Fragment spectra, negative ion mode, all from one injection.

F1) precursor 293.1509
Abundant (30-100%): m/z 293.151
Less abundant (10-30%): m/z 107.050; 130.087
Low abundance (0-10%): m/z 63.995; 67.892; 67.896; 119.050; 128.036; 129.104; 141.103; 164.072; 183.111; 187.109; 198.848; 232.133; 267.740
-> Assigned ions: 187.109 C8H15N2O3-, 141.103 C7H13N2O-, 130.087 C6H12NO2-, 107.050 C7H7O-. [M-H]- of C15H22N2O4; a weak lead is H-Tyr-Leu-OH, CC(C)CC(NC(=O)C(N)Cc1ccc(O)cc1)C(=O)O or something close to it. tR 323 s. Energy setting: 30.
Possible structures for C15H22N2O4 [M-H]- (probability): H-Tyr-Leu-OH, CC(C)CC(NC(=O)C(N)Cc1ccc(O)cc1)C(=O)O: 0.52; H-Tyr-Ile-OH, CCC(C)C(NC(=O)C(N)Cc1ccc(O)cc1)C(=O)O: 0.34; not listed: 0.14

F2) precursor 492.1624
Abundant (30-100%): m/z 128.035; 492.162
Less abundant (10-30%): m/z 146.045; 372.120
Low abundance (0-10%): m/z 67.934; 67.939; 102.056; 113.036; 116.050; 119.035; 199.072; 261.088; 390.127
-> Formula candidates: C22H26N3O10- (82% of fragment height). Top candidate: [M-H]- of C22H27N3O10. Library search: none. tR 315 s. Energy setting: 30.

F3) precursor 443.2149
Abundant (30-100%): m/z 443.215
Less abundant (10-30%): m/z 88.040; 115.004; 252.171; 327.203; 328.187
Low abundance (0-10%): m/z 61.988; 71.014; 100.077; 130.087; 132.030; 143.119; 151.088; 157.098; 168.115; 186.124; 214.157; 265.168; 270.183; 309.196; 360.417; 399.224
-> Mass differences fit CO2 to 399.224. Formula candidates: C19H31N4O8- (93% of fragment height). If C19H31N4O8-: fragment formulas: 328.187 C15H26N3O5-, 252.171 C13H22N3O2-, 115.004 C4H3O4-. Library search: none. tR 319 s. Energy setting: 30.

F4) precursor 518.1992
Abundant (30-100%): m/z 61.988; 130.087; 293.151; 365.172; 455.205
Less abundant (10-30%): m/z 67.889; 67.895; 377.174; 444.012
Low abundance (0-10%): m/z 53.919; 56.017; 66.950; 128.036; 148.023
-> Formula candidates: C21H32N3O12- (63% of fragment height). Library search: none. tR 323 s. Energy setting: 30.

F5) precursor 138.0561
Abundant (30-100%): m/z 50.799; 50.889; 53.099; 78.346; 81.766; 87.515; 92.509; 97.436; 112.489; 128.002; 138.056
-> Composition C7H8NO2-; not identified further. A better scan would help confirm this. Much of the strong signal is not assigned to this ion. tR 305 s. Energy setting: 30.

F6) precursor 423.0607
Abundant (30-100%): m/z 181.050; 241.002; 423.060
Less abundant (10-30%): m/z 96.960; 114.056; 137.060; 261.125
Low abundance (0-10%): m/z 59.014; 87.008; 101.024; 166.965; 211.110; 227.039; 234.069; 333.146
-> Assigned ions: 241.002 C6H9O8S-, 181.050 C9H9O4-, 96.960 HO4S-. Tentative composition C15H19O12S-. tR 324 s. Energy setting: 30.

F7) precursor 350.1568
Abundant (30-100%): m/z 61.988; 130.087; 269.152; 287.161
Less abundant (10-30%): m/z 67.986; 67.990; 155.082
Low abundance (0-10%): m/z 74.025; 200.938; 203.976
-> Formula candidates: C13H24N3O8- (64% of fragment height). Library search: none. tR 317 s. Energy setting: 30.

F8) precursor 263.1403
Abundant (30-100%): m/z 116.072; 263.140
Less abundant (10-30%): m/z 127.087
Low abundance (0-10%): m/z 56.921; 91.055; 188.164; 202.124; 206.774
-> [M-H]- of C14H20N2O3; probably Phenylalanylvaline, CC(C)C(NC(=O)C(N)Cc1ccccc1)C(=O)O or a near isomer. tR 308 s. Energy setting: 30.
Possible structures for C14H20N2O3 [M-H]- (probability): Phenylalanylvaline, CC(C)C(NC(=O)C(N)Cc1ccccc1)C(=O)O: 0.87; not listed: 0.13

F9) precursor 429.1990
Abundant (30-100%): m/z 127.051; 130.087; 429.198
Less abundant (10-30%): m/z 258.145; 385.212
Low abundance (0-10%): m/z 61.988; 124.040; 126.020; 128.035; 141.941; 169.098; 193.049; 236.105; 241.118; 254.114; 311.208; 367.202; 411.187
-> Formula: undetermined. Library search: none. tR 314 s. Energy setting: 30.

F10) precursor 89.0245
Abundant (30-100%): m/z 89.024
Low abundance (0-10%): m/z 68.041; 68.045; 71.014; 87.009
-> Mass differences fit H2O to 71.014. Composition C3H5O3-; not identified further. Possibly formed in the source. tR 319 s. Energy setting: 30.

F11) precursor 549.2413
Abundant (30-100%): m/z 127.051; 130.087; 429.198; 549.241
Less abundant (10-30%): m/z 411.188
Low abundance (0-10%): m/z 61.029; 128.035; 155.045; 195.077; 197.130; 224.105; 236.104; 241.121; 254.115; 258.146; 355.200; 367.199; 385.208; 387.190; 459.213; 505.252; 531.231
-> Tentative composition C22H37N4O12-. tR 316 s. Energy setting: 30.

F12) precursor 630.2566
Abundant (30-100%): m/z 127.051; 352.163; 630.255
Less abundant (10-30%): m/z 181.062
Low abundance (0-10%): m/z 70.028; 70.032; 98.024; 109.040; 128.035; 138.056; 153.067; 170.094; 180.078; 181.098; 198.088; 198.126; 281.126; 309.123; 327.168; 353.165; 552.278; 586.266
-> Mass differences fit CO2 to 586.266. Formula: undetermined. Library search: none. tR 331 s. Energy setting: 30.

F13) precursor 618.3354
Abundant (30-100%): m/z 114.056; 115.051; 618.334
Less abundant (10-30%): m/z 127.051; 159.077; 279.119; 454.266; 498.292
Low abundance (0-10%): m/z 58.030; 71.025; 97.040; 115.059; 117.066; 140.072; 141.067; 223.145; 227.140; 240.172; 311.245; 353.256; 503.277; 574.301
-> Formula: undetermined. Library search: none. tR 315 s. Energy setting: 30.

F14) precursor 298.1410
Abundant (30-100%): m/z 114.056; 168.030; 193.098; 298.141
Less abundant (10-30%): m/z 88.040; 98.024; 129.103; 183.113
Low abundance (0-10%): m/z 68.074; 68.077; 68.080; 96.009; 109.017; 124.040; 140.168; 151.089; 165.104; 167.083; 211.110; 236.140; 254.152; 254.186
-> Fragment formulas: 193.098 C10H13N2O2-, 168.030 C7H6NO4-, 114.056 C5H8NO2-, 88.040 C3H6NO2-. Tentative composition C13H20N3O5-. tR 314 s. Energy setting: 30.

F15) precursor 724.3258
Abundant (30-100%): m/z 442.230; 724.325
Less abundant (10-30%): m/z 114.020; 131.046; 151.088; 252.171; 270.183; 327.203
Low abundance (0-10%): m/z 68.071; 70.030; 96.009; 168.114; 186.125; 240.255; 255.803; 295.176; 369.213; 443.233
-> Formula: undetermined. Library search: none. tR 321 s. Energy setting: 30.

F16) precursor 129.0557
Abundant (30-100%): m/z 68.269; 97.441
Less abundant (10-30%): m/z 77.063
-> Composition C6H9O3-; not identified further. A better scan would help confirm this. Much of the strong signal is not assigned to this ion. tR 327 s. Energy setting: 30.

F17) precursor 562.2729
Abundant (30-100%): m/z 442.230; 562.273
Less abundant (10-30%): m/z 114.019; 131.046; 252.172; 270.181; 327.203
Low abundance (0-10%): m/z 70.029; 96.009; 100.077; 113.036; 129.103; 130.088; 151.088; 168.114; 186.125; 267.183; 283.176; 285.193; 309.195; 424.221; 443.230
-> Formula: undetermined. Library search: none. tR 316 s. Energy setting: 30.

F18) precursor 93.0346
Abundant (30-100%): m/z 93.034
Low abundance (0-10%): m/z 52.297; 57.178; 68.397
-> Tentative composition C6H5O-. Possibly formed in the source. tR 307 s. Energy setting: 30.

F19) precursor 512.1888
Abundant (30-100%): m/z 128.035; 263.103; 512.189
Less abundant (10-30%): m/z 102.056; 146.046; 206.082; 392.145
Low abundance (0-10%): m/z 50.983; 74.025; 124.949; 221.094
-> Formula: undetermined. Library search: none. tR 309 s. Energy setting: 30.

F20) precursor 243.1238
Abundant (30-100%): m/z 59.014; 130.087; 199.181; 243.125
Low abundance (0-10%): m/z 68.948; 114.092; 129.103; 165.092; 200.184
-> Formula: undetermined. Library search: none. The spectrum may be mixed. tR 318 s. Energy setting: 30.

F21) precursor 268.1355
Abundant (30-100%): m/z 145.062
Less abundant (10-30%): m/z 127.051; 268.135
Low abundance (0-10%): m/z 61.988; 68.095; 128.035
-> Formula: undetermined. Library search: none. tR 324 s. Energy setting: 30.

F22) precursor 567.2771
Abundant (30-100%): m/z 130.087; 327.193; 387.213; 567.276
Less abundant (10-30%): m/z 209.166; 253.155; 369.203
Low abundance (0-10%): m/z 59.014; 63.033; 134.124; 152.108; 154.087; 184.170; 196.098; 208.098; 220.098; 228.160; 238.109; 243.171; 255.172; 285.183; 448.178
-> Mass differences fit C6H12O6 to 387.213, C12H20O10 to 243.171. Formula: undetermined. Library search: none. tR 321 s. Energy setting: 30.

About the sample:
Mass spectrometer: Thermo Scientific Q Exactive Plus
Repository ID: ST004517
